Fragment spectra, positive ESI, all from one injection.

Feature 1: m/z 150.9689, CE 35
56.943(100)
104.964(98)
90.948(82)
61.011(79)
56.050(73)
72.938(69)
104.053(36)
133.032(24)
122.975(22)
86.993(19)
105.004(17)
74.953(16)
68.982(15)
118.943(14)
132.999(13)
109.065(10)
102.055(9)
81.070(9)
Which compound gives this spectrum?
Probably not a sample metabolite as such: iron adduct ion, FeC2H7O4+. The spectrum may be mixed. tR 92 s.

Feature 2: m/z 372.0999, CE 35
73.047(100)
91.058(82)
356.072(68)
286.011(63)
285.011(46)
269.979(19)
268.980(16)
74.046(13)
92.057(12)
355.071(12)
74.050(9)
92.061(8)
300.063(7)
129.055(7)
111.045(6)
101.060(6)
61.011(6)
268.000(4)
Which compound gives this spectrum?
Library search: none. No formula scored well. Low-mass fragments fit 129.055 C6H9O3+, 111.045 C6H7O2+, 101.060 C5H9O2+. tR 189 s.

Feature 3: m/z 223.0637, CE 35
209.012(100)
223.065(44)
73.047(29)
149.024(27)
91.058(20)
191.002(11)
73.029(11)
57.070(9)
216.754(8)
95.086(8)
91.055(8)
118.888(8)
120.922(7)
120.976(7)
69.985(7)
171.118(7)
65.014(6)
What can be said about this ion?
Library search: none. No formula scored well. Low-mass fragments fit 95.086 C7H11+, 91.055 C7H7+, 73.029 C3H5O2+, 57.070 C4H9+. tR 263 s.

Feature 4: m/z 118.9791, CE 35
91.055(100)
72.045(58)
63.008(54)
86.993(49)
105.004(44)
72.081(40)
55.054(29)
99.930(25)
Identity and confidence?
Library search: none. No formula scored well. The spectrum may be mixed. tR 317 s.

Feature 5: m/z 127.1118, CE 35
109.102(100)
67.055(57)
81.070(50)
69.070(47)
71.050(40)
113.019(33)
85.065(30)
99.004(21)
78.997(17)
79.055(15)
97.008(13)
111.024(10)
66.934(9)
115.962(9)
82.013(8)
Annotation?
Likely formula C8H14O ([M+H]+, ion C8H15O+). The spectrum may be mixed. tR 333 s.
Peak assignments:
m/z 67.055 C5H7+ (C3H8O lost)
m/z 69.070 C5H9+ (C3H6O lost)
m/z 71.050 C4H7O+ (C4H8 lost)
m/z 79.055 C6H7+ (C2H8O lost)
m/z 81.070 C6H9+ (C2H6O lost)
m/z 85.065 C5H9O+ (C3H6 lost)
m/z 109.102 C8H13+ (H2O lost)

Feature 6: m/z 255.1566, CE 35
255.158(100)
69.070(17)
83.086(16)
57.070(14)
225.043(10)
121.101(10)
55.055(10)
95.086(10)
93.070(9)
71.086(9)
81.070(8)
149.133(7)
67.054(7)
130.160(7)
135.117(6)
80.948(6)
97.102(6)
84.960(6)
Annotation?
Ion formula probably C12H24NaO4+. This ion alone may not settle the call. The spectrum may be mixed. tR 456 s.
Peak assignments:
m/z 55.055 C4H7+
m/z 57.070 C4H9+
m/z 67.054 C5H7+
m/z 69.070 C5H9+
m/z 71.086 C5H11+
m/z 81.070 C6H9+
m/z 83.086 C6H11+
m/z 93.070 C7H9+
m/z 95.086 C7H11+
m/z 97.102 C7H13+
m/z 121.101 C9H13+
m/z 135.117 C10H15+
m/z 149.133 C11H17+
m/z 255.158 C12H24NaO4+ precursor

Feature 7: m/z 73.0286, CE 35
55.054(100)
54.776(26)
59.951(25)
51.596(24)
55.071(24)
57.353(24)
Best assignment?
Ion formula probably C3H5O2+. Some main peaks are unassigned, so the spectrum may be mixed. tR 543 s.

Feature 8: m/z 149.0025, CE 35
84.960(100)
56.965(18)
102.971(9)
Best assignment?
Reads as inorganic or metal-containing ion. The spectrum may be mixed. tR 544 s.

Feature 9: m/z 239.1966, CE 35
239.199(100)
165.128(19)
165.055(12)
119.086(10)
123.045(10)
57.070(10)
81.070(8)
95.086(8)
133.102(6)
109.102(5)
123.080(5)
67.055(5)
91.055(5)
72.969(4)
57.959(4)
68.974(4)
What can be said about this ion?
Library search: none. No formula scored well. Low-mass fragments fit 57.070 C4H9+. tR 574 s.

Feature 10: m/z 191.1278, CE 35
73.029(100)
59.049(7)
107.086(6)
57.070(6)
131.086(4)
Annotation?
Likely formula C9H18O4 ([M+H]+, ion C9H19O4+). tR 595 s.
Candidates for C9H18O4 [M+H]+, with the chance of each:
2-(2-butoxyethoxy)ethyl formate, CCCCOCCOCCOC=O, p=0.25
something else, p=0.75
Peak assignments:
m/z 57.070 C4H9+
m/z 59.049 C3H7O+
m/z 73.029 C3H5O2+
m/z 107.086 C8H11+ (CH8O4 lost)

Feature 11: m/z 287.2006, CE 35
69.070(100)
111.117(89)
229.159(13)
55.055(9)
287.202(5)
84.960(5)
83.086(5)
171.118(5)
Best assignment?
Ion formula probably C19H27O2+. This spectrum alone may not be enough to confirm it. The spectrum may be mixed. tR 601 s.
Peak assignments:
m/z 55.055 C4H7+
m/z 69.070 C5H9+
m/z 83.086 C6H11+
m/z 111.117 C8H15+
m/z 171.118 C13H15+
m/z 229.159 C16H21O+ (C3H6O lost)
m/z 287.202 C19H27O2+ precursor

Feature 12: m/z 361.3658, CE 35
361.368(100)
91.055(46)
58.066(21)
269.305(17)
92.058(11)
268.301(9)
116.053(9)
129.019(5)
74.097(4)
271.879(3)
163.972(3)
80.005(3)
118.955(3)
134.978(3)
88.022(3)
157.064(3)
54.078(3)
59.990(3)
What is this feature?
[M]+ of C25H46N: Cetalkonium, CCCCCCCCCCCCCCCC[N+](C)(C)Cc1ccccc1, or an isomer much like it. What was isolated is the M+1 isotope of that ion. tR 618 s.

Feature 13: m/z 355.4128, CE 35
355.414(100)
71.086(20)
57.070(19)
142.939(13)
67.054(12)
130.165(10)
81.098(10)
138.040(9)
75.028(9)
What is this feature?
The ion is C24H52N+. What was isolated is the M+1 isotope of that ion. The spectrum may be mixed. tR 631 s.

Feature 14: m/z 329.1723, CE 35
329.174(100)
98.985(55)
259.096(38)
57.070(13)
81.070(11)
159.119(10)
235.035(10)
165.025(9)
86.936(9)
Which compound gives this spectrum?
Likely formula C18H26O4 ([M+Na]+, ion C18H26NaO4+). tR 645 s.
Candidates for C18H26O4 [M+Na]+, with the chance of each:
Dipentyl phthalate, CCCCCOC(=O)c1ccccc1C(=O)OCCCCC, p=0.48
something else, p=0.52
Peak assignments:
m/z 57.070 C4H9+
m/z 81.070 C6H9+
m/z 259.096 C13H16NaO4+ (C5H10 lost)
m/z 329.174 C18H26NaO4+ precursor

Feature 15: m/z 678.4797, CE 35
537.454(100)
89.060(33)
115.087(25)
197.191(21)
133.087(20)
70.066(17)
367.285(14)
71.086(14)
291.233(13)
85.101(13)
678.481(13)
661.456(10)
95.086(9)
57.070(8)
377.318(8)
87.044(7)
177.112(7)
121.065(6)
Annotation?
[M+NH4]+ of C35H64O11; a weak lead is CCCCCCCCCc1ccc(OCCOCCOCCOCCOCCOCCOCCOCCOCCOCCO)cc1 or something close to it. Class: Phenol ethers. tR 657 s.
Candidates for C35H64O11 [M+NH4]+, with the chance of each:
CCCCCCCCCc1ccc(OCCOCCOCCOCCOCCOCCOCCOCCOCCOCCO)cc1, p=0.40
CC(C)CCCCCCc1ccc(OCCOCCOCCOCCOCCOCCOCCOCCOCCOCCO)cc1, p=0.06
CCCCCCCCCc1ccccc1OCCOCCOCCOCCOCCOCCOCCOCCOCCOCCO, p=0.04
something else, p=0.50
Peak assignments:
m/z 57.070 C4H9+
m/z 71.086 C5H11+
m/z 85.101 C6H13+
m/z 87.044 C4H7O2+
m/z 89.060 C4H9O2+
m/z 95.086 C7H11+
m/z 121.065 C8H9O+
m/z 133.087 C6H13O3+
m/z 177.112 C8H17O4+
m/z 197.191 C13H25O+
m/z 291.233 C19H31O2+
m/z 367.285 C22H39O4+
m/z 537.454 C33H61O5+
m/z 661.456 C35H65O11+ (NH3 lost)
m/z 678.481 C35H68NO11+ precursor

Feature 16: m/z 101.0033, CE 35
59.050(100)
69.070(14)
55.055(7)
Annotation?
The ion is C2H6NaOS+. This ion alone may not settle the call. Some main peaks are unassigned, so the spectrum may be mixed. The spectrum may be mixed. tR 663 s.

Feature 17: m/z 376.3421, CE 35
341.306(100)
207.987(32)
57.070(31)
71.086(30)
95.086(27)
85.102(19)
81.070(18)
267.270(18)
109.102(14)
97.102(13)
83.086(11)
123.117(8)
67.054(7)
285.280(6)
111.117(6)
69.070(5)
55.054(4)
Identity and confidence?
Tentatively the lipid MG 18:0 (C21H42O4, [M+NH4]+). tR 666 s.
Peak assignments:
m/z 55.054 C4H7+
m/z 57.070 C4H9+
m/z 67.054 C5H7+
m/z 69.070 C5H9+
m/z 71.086 C5H11+
m/z 81.070 C6H9+
m/z 83.086 C6H11+
m/z 85.102 C6H13+
m/z 95.086 C7H11+
m/z 97.102 C7H13+
m/z 109.102 C8H13+
m/z 111.117 C8H15+
m/z 123.117 C9H15+
m/z 267.270 C18H35O+
m/z 285.280 C18H37O2+ (C3H9NO2 lost)
m/z 341.306 C21H41O3+ (H2O + NH3 lost)

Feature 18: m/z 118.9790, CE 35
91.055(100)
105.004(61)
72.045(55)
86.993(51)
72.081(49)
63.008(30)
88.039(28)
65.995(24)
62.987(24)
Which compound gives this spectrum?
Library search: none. No formula scored well. The spectrum may be mixed. tR 793 s.

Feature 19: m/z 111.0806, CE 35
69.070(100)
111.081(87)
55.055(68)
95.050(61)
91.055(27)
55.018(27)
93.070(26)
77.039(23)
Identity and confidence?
Likely formula C7H10O ([M+H]+, ion C7H11O+). The spectrum may be mixed. tR 840 s.
Peak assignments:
m/z 55.018 C3H3O+ (C4H8 lost)
m/z 55.055 C4H7+ (C3H4O lost)
m/z 69.070 C5H9+ (C2H2O lost)
m/z 77.039 C6H5+ (CH6O lost)
m/z 93.070 C7H9+ (H2O lost)
m/z 95.050 C6H7O+ (CH4 lost)
m/z 111.081 C7H11O+ precursor

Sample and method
Sample origin: Vibrio cholerae
MS platform: Thermo Fusion Orbitrap
Sample metadata: method: rp pos; strain: N16961 background; genotype: wild type; material: bacterial cells; sample source: Bacterial origin
Title: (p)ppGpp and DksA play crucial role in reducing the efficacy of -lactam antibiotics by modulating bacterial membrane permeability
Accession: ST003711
